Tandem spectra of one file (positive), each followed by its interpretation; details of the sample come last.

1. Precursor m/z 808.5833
86.097 : 6 C5H12N+
146.982 : 87 C2H5NaO4P+
164.992 : 7 C2H7NaO5P+
184.074 : 9
265.253 : 5 C18H33O+
467.254 : 5 C23H41NaO6P+
504.344 : 5
603.535 : 32 C39H71O4+
604.538 : 13
625.517 : 58
626.520 : 26
627.525 : 5
749.509 : 62 C41H75NaO8P+ loss of C3H9N
750.513 : 29
751.516 : 7
808.583 : 100 C44H84NNaO8P+ precursor
Interpretation: C44H84NNaO8P+; most likely C44H84NO8P as [M+Na]+. No structure assigned. Class: Glycerophospholipids. Retention 10.1 min.

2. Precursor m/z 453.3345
187.036 : 100 C9H8NaO3+
188.041 : 12
205.049 : 7
453.334 : 14 C28H46NaO3+ precursor
Interpretation: Ion formula probably C28H46NaO3+. Retention 10.5 min.
Ranked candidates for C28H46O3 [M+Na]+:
- Cc1c(O)cc2c(c1C=O)OC(C)(CCCC(C)CCCC(C)CCCC(C)C)CC2 (0.11)
- Cc1cc(O)c(C=O)c2c1OC(C)(CCCC(C)CCCC(C)CCCC(C)C)CC2 (0.10)
- CC(=O)c1c(O)ccc2c1OC(C)(CCCC(C)CCCC(C)CCCC(C)C)CC2 (0.06)
- CC(=O)c1cc2c(cc1O)OC(C)(CCCC(C)CCCC(C)CCCC(C)C)CC2 (0.04)
- not listed (0.69)

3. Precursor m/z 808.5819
86.097 : 7 C5H12N+
146.981 : 76 C2H5NaO4P+
164.991 : 7
184.073 : 23
467.257 : 5
603.535 : 30 C39H71O4+
604.537 : 10
605.542 : 3
625.516 : 51
626.518 : 22
627.522 : 6
749.509 : 65 C41H75NaO8P+ loss of C3H9N
750.511 : 27
751.519 : 7
808.583 : 100 C44H84NNaO8P+ precursor
Interpretation: C44H84NNaO8P+; most likely C44H84NO8P as [M+Na]+. No structure assigned. Retention 11.1 min.

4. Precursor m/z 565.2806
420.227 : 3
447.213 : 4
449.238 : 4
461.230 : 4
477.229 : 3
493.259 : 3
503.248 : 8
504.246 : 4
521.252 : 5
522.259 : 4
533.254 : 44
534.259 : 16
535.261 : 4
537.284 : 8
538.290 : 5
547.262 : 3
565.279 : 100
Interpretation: C34H37N4O4+; most likely C34H36N4O4 as [M+H]+. No structure assigned. Retention 9.0 min.

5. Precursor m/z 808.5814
146.981 : 86 C2H5NaO4P+
164.990 : 5
184.073 : 16
465.238 : 4 C23H39NaO6P+
603.529 : 16
604.538 : 14
605.541 : 4
625.516 : 65
626.519 : 24
627.520 : 6
749.507 : 69 C41H75NaO8P+ loss of C3H9N
750.511 : 23
751.526 : 7 C41H77NaO8P+ loss of C3H7N
808.581 : 100 C44H84NNaO8P+ precursor
Interpretation: C44H84NNaO8P+; most likely C44H84NO8P as [M+Na]+. No structure assigned. Class: Glycerophospholipids. Retention 13.0 min.

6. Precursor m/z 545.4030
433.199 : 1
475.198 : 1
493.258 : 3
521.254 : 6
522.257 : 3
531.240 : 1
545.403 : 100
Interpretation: Ion formula probably C28H58NaO8+. Another ion of the same compound would help confirm this. Retention 8.5 min.

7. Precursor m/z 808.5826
86.097 : 7 C5H12N+
146.982 : 84 C2H5NaO4P+
164.990 : 5
184.074 : 7
233.046 : 5
265.254 : 6
443.281 : 9
467.254 : 6 C23H41NaO6P+
504.346 : 14 C26H51NO6P+
603.538 : 27 C42H69NO+•
604.539 : 13
625.515 : 57
626.518 : 24
627.525 : 5
749.509 : 64 C41H75NaO8P+ loss of C3H9N
750.514 : 35
751.512 : 7
808.583 : 100
Interpretation: The ion is C44H84NNaO8P+. Class: Glycerophospholipids. Retention 7.9 min.

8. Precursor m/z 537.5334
281.298 : 15
282.280 : 100 C18H36NO+
283.284 : 23
299.305 : 22 C18H39N2O+
300.313 : 5
535.268 : 6
535.320 : 5
537.535 : 4 C34H69N2O2+ precursor
Interpretation: Tentatively N-[2-(hexadecanoylamino)ethyl]hexadecanamide, CCCCCCCCCCCCCCCC(=O)NCCNC(=O)CCCCCCCCCCCCCCC or a related isomer (C34H68N2O2, [M+H]+). Class: Fatty Acyls. Retention 11.9 min.
Ranked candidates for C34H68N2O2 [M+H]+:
- N-[2-(hexadecanoylamino)ethyl]hexadecanamide, CCCCCCCCCCCCCCCC(=O)NCCNC(=O)CCCCCCCCCCCCCCC (0.68)
- not listed (0.32)

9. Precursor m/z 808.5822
86.095 : 3
146.982 : 66 C2H5NaO4P+
164.993 : 5 C2H7NaO5P+
184.072 : 15
603.534 : 25
604.542 : 11
625.515 : 48
626.519 : 21
627.521 : 3
749.508 : 64 C41H75NaO8P+ loss of C3H9N
750.515 : 25 C41H76NaO8P+•
751.513 : 5
808.581 : 100 C44H84NNaO8P+ precursor
Interpretation: C44H84NNaO8P+; most likely C44H84NO8P as [M+Na]+. No structure assigned. Retention 13.0 min.

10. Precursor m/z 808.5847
86.097 : 6 C5H12N+
146.981 : 84 C2H5NaO4P+
164.993 : 6 C2H7NaO5P+
184.074 : 4
265.252 : 5 C18H33O+
467.253 : 6 C23H41NaO6P+
504.345 : 5 C26H51NO6P+
603.536 : 30 C39H71O4+
604.539 : 14
625.517 : 56
626.521 : 24
627.524 : 6
749.510 : 57 C41H75NaO8P+ loss of C3H9N
750.513 : 30
751.521 : 7
808.583 : 100 C44H84NNaO8P+ precursor
Interpretation: C44H84NNaO8P+; most likely C44H84NO8P as [M+Na]+. No structure assigned. Retention 9.0 min.

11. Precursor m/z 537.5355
281.295 : 19 C18H37N2+
282.279 : 100 C18H36NO+
283.285 : 22
299.307 : 24
300.308 : 6
537.530 : 5 C34H69N2O2+ precursor
Interpretation: Tentatively N-[2-(hexadecanoylamino)ethyl]hexadecanamide, CCCCCCCCCCCCCCCC(=O)NCCNC(=O)CCCCCCCCCCCCCCC or a related isomer (C34H68N2O2, [M+H]+). Retention 11.9 min.
Ranked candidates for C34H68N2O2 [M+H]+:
- N-[2-(hexadecanoylamino)ethyl]hexadecanamide, CCCCCCCCCCCCCCCC(=O)NCCNC(=O)CCCCCCCCCCCCCCC (0.68)
- not listed (0.32)

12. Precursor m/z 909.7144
335.219 : 11 C18H32NaO4+
461.358 : 11
597.484 : 10 C37H66NaO4+
599.505 : 12 C39H67O4+
613.484 : 16 C39H65O5+
656.499 : 19
657.495 : 11
739.581 : 9
740.591 : 14 C45H81NaO6+•
769.589 : 21
821.625 : 100 C50H86NaO7+ loss of C5H12O
822.630 : 63
823.630 : 21
891.705 : 42 C55H96NaO7+ loss of H2O
892.711 : 30 C55H97NaO7+•
893.714 : 13
907.695 : 16
909.714 : 76 C55H98NaO8+ precursor
Interpretation: Ion formula probably C55H98NaO8+. Retention 11.6 min.

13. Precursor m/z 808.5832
86.097 : 6 C5H12N+
146.982 : 85 C2H5NaO4P+
164.993 : 7 C2H7NaO5P+
184.073 : 4
265.252 : 5 C18H33O+
467.254 : 6 C23H41NaO6P+
504.346 : 7 C26H51NO6P+
603.535 : 32 C39H71O4+
604.539 : 13
625.517 : 55
626.521 : 24
627.525 : 6
749.509 : 63 C41H75NaO8P+ loss of C3H9N
750.513 : 30
751.517 : 7
808.584 : 100 C44H84NNaO8P+ precursor
Interpretation: C44H84NNaO8P+; most likely C44H84NO8P as [M+Na]+. No structure assigned. Class: Glycerophospholipids. Retention 9.6 min.

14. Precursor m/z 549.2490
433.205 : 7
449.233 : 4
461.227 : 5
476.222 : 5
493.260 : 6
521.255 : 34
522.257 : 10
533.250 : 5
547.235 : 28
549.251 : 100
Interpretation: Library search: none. No confident formula. Precursor loses CO to 521.255. Retention 8.6 min.

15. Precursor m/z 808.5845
86.097 : 6 C5H12N+
146.982 : 76 C2H5NaO4P+
164.992 : 6 C2H7NaO5P+
265.252 : 4 C18H33O+
467.253 : 4 C23H41NaO6P+
504.345 : 6 C26H51NO6P+
603.534 : 29
604.539 : 11
625.516 : 56
626.519 : 26
627.524 : 5
749.509 : 62 C41H75NaO8P+ loss of C3H9N
750.513 : 27
751.513 : 8
808.582 : 100 C44H84NNaO8P+ precursor
Interpretation: C44H84NNaO8P+; most likely C44H84NO8P as [M+Na]+. No structure assigned. Class: Glycerophospholipids. Retention 8.5 min.

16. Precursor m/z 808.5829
86.096 : 6 C5H12N+
146.982 : 87 C2H5NaO4P+
164.994 : 10
184.074 : 20 C5H15NO4P+
603.530 : 29
604.539 : 15
625.381 : 4
625.515 : 56
626.519 : 36
627.524 : 5
749.510 : 53 C41H75NaO8P+ loss of C3H9N
750.509 : 32
751.517 : 10
808.581 : 100 C44H84NNaO8P+ precursor
Interpretation: C44H84NNaO8P+; most likely C44H84NO8P as [M+Na]+. No structure assigned. Class: Glycerophospholipids. Retention 12.1 min.

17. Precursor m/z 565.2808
447.214 : 5
449.235 : 2 C29H29N4O+ loss of C5H8O3
460.225 : 3 C30H28N4O+•
461.229 : 6 C27H31N3O4+•
462.243 : 2 C32H32NO2+ loss of C2H5N3O2
477.235 : 3
478.231 : 2
507.248 : 1
521.220 : 2 C31H29N4O4+ loss of C3H8
522.262 : 2
533.254 : 30 C33H33N4O3+ loss of CH4O
534.261 : 11 C33H34N4O3+•
535.259 : 3
536.234 : 1
537.282 : 7
538.290 : 3
547.274 : 3
565.280 : 100 C34H37N4O4+ precursor
Interpretation: C34H37N4O4+; most likely C34H36N4O4 as [M+H]+. No structure assigned. Class: Tetrapyrroles and derivatives. Retention 9.0 min.
Ranked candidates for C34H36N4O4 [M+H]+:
- C=Cc1c2[nH]c(c1C)C=C1NC(=C3c4[nH]c(c(C)c4C(=O)C3C(=O)OC)C=c3[nH]c(c(C=O)c3CC)=C2)C(CC)C1C (0.17)
- C=Cc1c2[nH]c(c1C)C=C1NC(=C3c4[nH]c(c(C)c4C(=O)C3C(=O)OC)C=c3[nH]c(c(C)c3C)=C2)C(CCC=O)C1C (0.09)
- C=CC1=C(C)c2cc3nc(c4c5[nH]c(cc6[nH]c(cc1n2)c(C)c6CC)c(C)c5COC4=O)C(CCC(=O)OC)C3C (0.06)
- not listed (0.68)

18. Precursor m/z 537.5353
281.295 : 14 C18H37N2+
282.279 : 100 C18H36NO+
283.282 : 23
299.305 : 22 C18H39N2O+
300.310 : 4
Interpretation: Tentatively N-[2-(hexadecanoylamino)ethyl]hexadecanamide, CCCCCCCCCCCCCCCC(=O)NCCNC(=O)CCCCCCCCCCCCCCC or a related isomer (C34H68N2O2, [M+H]+). Retention 12.0 min.
Ranked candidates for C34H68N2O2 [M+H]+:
- N-[2-(hexadecanoylamino)ethyl]hexadecanamide, CCCCCCCCCCCCCCCC(=O)NCCNC(=O)CCCCCCCCCCCCCCC (0.68)
- not listed (0.32)

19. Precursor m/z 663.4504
383.139 : 5
439.204 : 29 C26H32O4P+
440.205 : 8
495.266 : 100 C30H40O4P+ loss of C12H24
496.268 : 24
497.269 : 6
551.327 : 69
552.328 : 27
553.332 : 4
607.391 : 49 C38H56O4P+ loss of C4H8
608.394 : 19
609.394 : 4
663.452 : 17 C42H64O4P+ precursor
Interpretation: Likely Tris(2,4-di-tert-butylphenyl)phosphate, CC(C)(C)c1ccc(OP(=O)(Oc2ccc(C(C)(C)C)cc2C(C)(C)C)Oc2ccc(C(C)(C)C)cc2C(C)(C)C)c(C(C)(C)C)c1 (C42H63O4P, [M+H]+). Class: Organic phosphoric acids and derivatives. Retention 11.8 min.
Ranked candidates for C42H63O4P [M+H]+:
- Tris(2,4-di-tert-butylphenyl)phosphate, CC(C)(C)c1ccc(OP(=O)(Oc2ccc(C(C)(C)C)cc2C(C)(C)C)Oc2ccc(C(C)(C)C)cc2C(C)(C)C)c(C(C)(C)C)c1 (0.84)
- not listed (0.16)

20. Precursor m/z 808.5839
86.097 : 5 C5H12N+
146.982 : 60 C2H5NaO4P+
164.992 : 5 C2H7NaO5P+
184.073 : 10
603.534 : 24
604.539 : 9
605.544 : 3
625.516 : 54
626.521 : 22
627.521 : 5
749.509 : 56 C41H75NaO8P+ loss of C3H9N
750.512 : 28
751.515 : 7
808.582 : 100
Interpretation: C44H84NNaO8P+; most likely C44H84NO8P as [M+Na]+. No structure assigned. Class: Glycerophospholipids. Retention 13.1 min.

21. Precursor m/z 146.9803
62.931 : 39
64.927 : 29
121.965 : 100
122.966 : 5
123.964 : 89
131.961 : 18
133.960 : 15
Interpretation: Likely inorganic or metal-containing ion. Retention 13.1 min.

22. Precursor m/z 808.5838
86.097 : 5 C5H12N+
146.981 : 75 C2H5NaO4P+
164.992 : 4 C2H7NaO5P+
184.073 : 4
467.255 : 6 C23H41NaO6P+
504.346 : 5 C26H51NO6P+
603.534 : 25
604.540 : 11
605.542 : 4
625.516 : 51
626.521 : 23
627.521 : 5
749.508 : 59 C41H75NaO8P+ loss of C3H9N
750.514 : 24
751.516 : 7
808.583 : 100 C44H84NNaO8P+ precursor
Interpretation: C44H84NNaO8P+; most likely C44H84NO8P as [M+Na]+. No structure assigned. Retention 9.0 min.

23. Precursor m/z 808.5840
86.097 : 6 C5H12N+
146.982 : 67 C2H5NaO4P+
164.992 : 6 C2H7NaO5P+
265.253 : 4 C18H33O+
467.252 : 5 C23H41NaO6P+
504.346 : 5 C26H51NO6P+
526.326 : 3 C26H50NNaO6P+
603.535 : 26 C39H71O4+
604.538 : 11
605.539 : 3
625.517 : 54
626.519 : 21
627.523 : 5
749.509 : 61 C41H75NaO8P+ loss of C3H9N
750.513 : 27
751.515 : 7
808.583 : 100 C44H84NNaO8P+ precursor
Interpretation: C44H84NNaO8P+; most likely C44H84NO8P as [M+Na]+. No structure assigned. Retention 8.2 min.

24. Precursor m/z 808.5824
86.097 : 5 C5H12N+
146.982 : 69 C2H5NaO4P+
164.993 : 5 C2H7NaO5P+
184.074 : 5
265.252 : 4 C18H33O+
467.254 : 5 C23H41NaO6P+
504.345 : 5 C26H51NO6P+
603.534 : 28
604.538 : 9
625.516 : 53
626.520 : 24
627.521 : 4
749.509 : 57 C41H75NaO8P+ loss of C3H9N
750.513 : 26
751.516 : 7
808.584 : 100
Interpretation: C44H84NNaO8P+; most likely C44H84NO8P as [M+Na]+. No structure assigned. Class: Glycerophospholipids. Retention 9.0 min.

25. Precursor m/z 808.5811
86.097 : 8 C5H12N+
146.982 : 85 C2H5NaO4P+
164.993 : 7 C2H7NaO5P+
184.075 : 5
265.251 : 4 C16H34NaO+
467.255 : 5 C23H41NaO6P+
504.346 : 16 C26H51NO6P+
505.346 : 5
603.533 : 29
604.538 : 15
625.515 : 57
626.520 : 24
627.525 : 5
749.508 : 59 C41H75NaO8P+ loss of C3H9N
750.516 : 25 C41H76NaO8P+•
751.513 : 7
808.583 : 100 C44H84NNaO8P+ precursor
Interpretation: C44H84NNaO8P+; most likely C44H84NO8P as [M+Na]+. No structure assigned. Retention 7.9 min.

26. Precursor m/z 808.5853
86.097 : 7 C5H12N+
146.982 : 63 C2H5NaO4P+
164.993 : 5 C2H7NaO5P+
184.074 : 15
265.250 : 3 C16H34NaO+
467.254 : 4 C23H41NaO6P+
504.345 : 4 C26H51NO6P+
603.535 : 25 C39H71O4+
604.539 : 11
625.516 : 48
626.521 : 21
627.525 : 6
749.509 : 59 C41H75NaO8P+ loss of C3H9N
750.512 : 26
751.516 : 6
806.561 : 3
808.583 : 100 C44H84NNaO8P+ precursor
Interpretation: C44H84NNaO8P+; most likely C44H84NO8P as [M+Na]+. No structure assigned. Class: Glycerophospholipids. Retention 10.6 min.

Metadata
Source given for the study: food metagenome
Instrument: maXis
This injection: method: dilution 1x; extract: ethanol
Study: GFOP - Food - Plate16 fruit/veg
